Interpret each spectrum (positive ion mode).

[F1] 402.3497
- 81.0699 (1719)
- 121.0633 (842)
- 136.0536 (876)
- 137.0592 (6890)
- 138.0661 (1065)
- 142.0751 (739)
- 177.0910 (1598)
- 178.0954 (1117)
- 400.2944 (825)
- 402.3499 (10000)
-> By mass alone: 81.0699 C6H9+. No confident formula. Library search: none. Retention 8.5 min.

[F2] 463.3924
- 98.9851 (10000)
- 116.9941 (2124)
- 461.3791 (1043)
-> Tentative composition C26H56O4P+. A better scan would help confirm this. Retention 8.5 min.

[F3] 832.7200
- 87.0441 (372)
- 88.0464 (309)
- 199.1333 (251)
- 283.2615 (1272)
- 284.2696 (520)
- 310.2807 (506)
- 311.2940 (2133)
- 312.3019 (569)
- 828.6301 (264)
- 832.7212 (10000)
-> By mass alone: 87.0441 C4H7O2+. No confident formula. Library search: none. Retention 8.5 min.

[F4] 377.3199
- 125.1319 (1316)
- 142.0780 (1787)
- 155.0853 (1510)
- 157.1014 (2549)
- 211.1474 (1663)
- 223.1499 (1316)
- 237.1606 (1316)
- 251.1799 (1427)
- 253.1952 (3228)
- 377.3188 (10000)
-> Tentative composition C28H41+. Retention 8.6 min.

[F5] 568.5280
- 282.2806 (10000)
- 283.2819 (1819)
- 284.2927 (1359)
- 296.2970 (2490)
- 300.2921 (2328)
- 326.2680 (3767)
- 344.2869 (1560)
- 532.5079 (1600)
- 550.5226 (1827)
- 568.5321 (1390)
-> Tentative composition C35H70NO4+. A better scan would help confirm this. Retention 8.7 min.

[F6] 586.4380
- 250.0634 (4895)
- 306.1216 (1903)
- 362.1890 (5063) "C20H29NO3P+"
- 418.2505 (6328) "C24H37NO3P+"
- 419.2563 (1779)
- 474.3113 (6621) "C28H45NO3P+"
- 475.3131 (2664)
- 530.3752 (6045) "C32H53NO3P+"
- 531.3801 (3938) "C32H54NO3P+•"
- 586.4354 (10000) "precursor"
-> C36H61NO3P+; most likely C36H60NO3P as [M+H]+. No structure assigned. Class: Benzene and substituted derivatives. Retention 8.7 min.
Chance of each structure for C36H60NO3P [M+H]+: CCCCN(CCCC)P(=O)(Oc1ccc(C(C)(C)C)cc1C(C)(C)C)Oc1ccc(C(C)(C)C)cc1C(C)(C)C (in silico), p=11% | CC(C)(C)c1cc(C(C)(C)C)c(OP(N)(=O)Oc2c(C(C)(C)C)cc(C(C)(C)C)cc2C(C)(C)C)c(C(C)(C)C)c1 (in silico), p=3% | something else, p=86%

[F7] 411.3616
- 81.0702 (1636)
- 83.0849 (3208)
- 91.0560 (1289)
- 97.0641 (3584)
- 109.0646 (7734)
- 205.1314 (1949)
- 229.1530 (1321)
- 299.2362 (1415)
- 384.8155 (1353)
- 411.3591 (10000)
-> Tentative composition C29H47O+. Retention 8.7 min.

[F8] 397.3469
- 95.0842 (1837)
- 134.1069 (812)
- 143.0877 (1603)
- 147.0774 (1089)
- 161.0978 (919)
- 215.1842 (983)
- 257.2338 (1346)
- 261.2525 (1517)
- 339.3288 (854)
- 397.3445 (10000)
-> Ion formula C28H45O+; adduct and structure open. A better scan would help confirm this. Retention 8.7 min.

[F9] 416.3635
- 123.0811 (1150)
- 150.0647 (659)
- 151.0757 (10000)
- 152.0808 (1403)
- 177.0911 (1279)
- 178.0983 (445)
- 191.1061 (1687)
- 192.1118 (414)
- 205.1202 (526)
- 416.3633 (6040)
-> By mass alone: 151.0757 C9H11O2+, 123.0811 C8H11O+. No confident formula. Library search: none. Retention 8.7 min.

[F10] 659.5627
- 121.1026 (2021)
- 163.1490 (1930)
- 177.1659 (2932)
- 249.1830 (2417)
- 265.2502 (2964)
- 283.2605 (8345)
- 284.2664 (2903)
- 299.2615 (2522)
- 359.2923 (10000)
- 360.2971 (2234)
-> No confident formula. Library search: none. Retention 8.8 min.

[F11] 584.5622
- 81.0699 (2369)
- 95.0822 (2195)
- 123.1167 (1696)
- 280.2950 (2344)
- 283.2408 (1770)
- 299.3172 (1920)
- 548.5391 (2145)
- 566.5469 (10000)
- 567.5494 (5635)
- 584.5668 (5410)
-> Mass differences fit 2 H2O to 548.5391. By mass alone: 123.1167 C9H15+, 81.0699 C6H9+. No confident formula. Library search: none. Retention 8.8 min.

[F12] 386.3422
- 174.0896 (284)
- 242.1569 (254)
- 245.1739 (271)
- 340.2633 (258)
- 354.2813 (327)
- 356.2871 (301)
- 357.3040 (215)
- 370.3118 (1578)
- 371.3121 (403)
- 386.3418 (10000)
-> Tentative composition C26H44NO+. A better scan would help confirm this. Retention 8.9 min.

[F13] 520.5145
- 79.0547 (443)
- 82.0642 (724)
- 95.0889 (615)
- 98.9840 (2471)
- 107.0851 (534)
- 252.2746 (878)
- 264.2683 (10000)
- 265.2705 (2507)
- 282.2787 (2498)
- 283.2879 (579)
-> By mass alone: 107.0851 C8H11+, 82.0642 C5H8N+. No confident formula. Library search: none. Retention 8.9 min.

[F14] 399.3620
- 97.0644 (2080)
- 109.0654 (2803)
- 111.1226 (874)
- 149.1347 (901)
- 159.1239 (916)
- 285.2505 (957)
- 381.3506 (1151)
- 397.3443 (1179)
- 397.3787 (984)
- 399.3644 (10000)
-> Mass differences fit H2O to 381.3506. By mass alone: 109.0654 C7H9O+. No confident formula. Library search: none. Retention 8.9 min.

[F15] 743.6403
- 283.2629 (10000) "C18H35O2+"
- 284.2671 (1671)
- 311.2947 (8311) "C20H39O2+"
- 312.2989 (1761)
-> Tentative composition C44H87O8+. Retention 9.0 min.
Chance of each structure for C44H86O8 [M+H]+: CCCCCCCCCCCCCCCCCC(=O)OCCOCCOCCOCCOCCOC(=O)CCCCCCCCCCCCCCC, p=45% | something else, p=55%

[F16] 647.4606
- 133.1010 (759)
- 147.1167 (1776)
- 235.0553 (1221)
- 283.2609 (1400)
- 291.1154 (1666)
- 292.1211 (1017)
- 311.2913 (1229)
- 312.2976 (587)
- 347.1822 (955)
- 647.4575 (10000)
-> Tentative composition C42H64O3P+. A better scan would help confirm this. Retention 9.0 min.

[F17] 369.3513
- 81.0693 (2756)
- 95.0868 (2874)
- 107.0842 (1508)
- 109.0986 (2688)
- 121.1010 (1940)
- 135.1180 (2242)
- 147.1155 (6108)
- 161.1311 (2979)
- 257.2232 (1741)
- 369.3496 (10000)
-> Ion formula C27H45+; adduct and structure open. A better scan would help confirm this. Retention 9.2 min.

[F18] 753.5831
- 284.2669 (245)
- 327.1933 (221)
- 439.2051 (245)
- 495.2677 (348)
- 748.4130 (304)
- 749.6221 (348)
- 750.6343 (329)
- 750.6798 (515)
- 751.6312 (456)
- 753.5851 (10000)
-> Tentative composition C44H81O9+. A better scan would help confirm this. Retention 9.2 min.

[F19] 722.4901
- 251.0470 (1361) "C12H12O4P+"
- 327.0785 (2810)
- 383.1396 (1930) "C22H24O4P+"
- 439.2029 (5059) "C26H32O4P+"
- 495.2647 (8018) "C30H40O4P+"
- 496.2686 (1926)
- 551.3295 (2012) "C34H48O4P+"
- 607.3905 (2710) "C38H56O4P+"
- 663.4534 (10000) "C42H64O4P+"
- 664.4555 (3640)
-> Tentative composition C44H69NO5P+. Retention 9.3 min.

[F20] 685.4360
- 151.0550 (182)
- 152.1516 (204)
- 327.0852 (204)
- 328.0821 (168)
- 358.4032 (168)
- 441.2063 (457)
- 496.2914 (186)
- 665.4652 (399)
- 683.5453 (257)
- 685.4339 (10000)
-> Tentative composition C42H63NaO4P+. Another ion of the same compound would help confirm this. Retention 9.3 min.

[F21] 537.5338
- 281.2965 (1976)
- 282.2792 (10000) "C18H36NO+"
- 283.2828 (1514)
- 299.3057 (2109) "C18H39N2O+"
- 300.3029 (569)
- 537.5357 (2607) "precursor"
-> [M+H]+ of C34H68N2O2; a weak lead is N-[2-(hexadecanoylamino)ethyl]hexadecanamide, CCCCCCCCCCCCCCCC(=O)NCCNC(=O)CCCCCCCCCCCCCCC or something close to it. Class: Fatty Acyls. Retention 9.3 min.
Chance of each structure for C34H68N2O2 [M+H]+: N-[2-(hexadecanoylamino)ethyl]hexadecanamide, CCCCCCCCCCCCCCCC(=O)NCCNC(=O)CCCCCCCCCCCCCCC, p=67% | something else, p=33%

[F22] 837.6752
- 311.2954 (358) "C20H39O2+"
- 312.2971 (314)
- 837.6785 (10000) "precursor"
-> Tentative composition C48H94NaO9+. Another ion of the same compound would help confirm this. Retention 9.9 min.

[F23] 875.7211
- 283.2636 (10000) "C18H35O2+"
- 284.2676 (1494)
- 311.2957 (9766) "C20H39O2+"
- 312.2981 (1886)
-> [M+H]+ of C50H98O11; a weak lead is CCCCCCCCCCCCCCCCCC(=O)OCCOCCOCCOCCOCCOCCOCCOCCOC(=O)CCCCCCCCCCCCCCC or something close to it. Retention 10.0 min.
Chance of each structure for C50H98O11 [M+H]+: CCCCCCCCCCCCCCCCCC(=O)OCCOCCOCCOCCOCCOCCOCCOCCOC(=O)CCCCCCCCCCCCCCC, p=40% | something else, p=60%

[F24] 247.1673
- 124.0870 (10000) "C6H10N3+"
- 125.0889 (1188)
- 148.0827 (1765)
- 164.1175 (825) "C9H14N3+"
- 165.1113 (875)
- 167.0125 (462)
- 173.1075 (544)
- 189.1092 (825)
- 206.1360 (528)
- 247.1660 (1320) "precursor"
-> Tentative composition C12H19N6+. A better scan would help confirm this. Retention 10.1 min.

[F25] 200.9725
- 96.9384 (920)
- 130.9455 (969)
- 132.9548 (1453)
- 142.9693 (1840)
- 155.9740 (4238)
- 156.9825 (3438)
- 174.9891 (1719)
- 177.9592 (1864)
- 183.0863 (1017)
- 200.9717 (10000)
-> Likely inorganic or metal-containing ion. Retention 10.1 min.

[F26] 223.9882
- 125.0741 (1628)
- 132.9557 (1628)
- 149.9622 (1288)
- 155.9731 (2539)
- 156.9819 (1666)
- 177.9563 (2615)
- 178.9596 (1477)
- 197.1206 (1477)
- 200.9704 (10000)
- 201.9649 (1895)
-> Likely inorganic or metal-containing ion. Retention 10.2 min.

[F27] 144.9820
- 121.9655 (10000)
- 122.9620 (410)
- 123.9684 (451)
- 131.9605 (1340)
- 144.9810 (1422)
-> Likely inorganic or metal-containing ion. Retention 10.2 min.

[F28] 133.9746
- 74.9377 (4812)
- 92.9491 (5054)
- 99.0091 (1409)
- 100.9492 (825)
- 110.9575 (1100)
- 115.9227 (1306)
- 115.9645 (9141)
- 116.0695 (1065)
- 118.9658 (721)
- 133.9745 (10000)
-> Likely inorganic or metal-containing ion. Retention 10.2 min.

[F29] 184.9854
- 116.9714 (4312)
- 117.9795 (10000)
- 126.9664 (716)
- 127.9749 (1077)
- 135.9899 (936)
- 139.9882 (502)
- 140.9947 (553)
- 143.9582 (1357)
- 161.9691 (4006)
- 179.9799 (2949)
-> Likely inorganic or metal-containing ion. Retention 10.2 min.

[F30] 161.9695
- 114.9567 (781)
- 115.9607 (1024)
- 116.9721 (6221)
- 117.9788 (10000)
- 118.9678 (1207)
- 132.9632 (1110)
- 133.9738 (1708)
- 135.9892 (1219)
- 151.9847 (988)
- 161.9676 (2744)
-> Likely inorganic or metal-containing ion. Retention 10.2 min.

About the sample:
Organism: Homo sapiens
Instrument: maXis
Preparation in this study: Swab heads extracted with 90% ethanol, sonicated, dried and resuspended; RP-HPLC (Kinetex C18) with Bruker Impact HD qTOF, positive ESI, data-dependent MS/MS, 13 min gradient.
This injection: method: RP C18 LC-MS/MS positive, maXis qTOF; material: feces (swab extract); extract: 90% ethanol
Study: AMG 500 antibiotics 09222016
MassIVE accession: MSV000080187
